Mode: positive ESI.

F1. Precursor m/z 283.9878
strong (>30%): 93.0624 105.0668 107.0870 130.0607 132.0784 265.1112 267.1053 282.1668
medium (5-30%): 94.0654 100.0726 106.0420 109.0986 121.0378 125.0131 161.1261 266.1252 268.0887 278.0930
Tentative composition C12H8Cl2NO3+. Much of the strong signal is not assigned to this ion. Retention time: 829 s.

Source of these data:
Species: Bacteria (unidentified marine isolate)
Instrument: micrOTOF-Q II
Insecticidal activity class: C
Material: bacterial culture extract
Medium: A1 liquid medium
Method: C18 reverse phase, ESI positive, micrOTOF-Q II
Extract: ethyl acetate
Data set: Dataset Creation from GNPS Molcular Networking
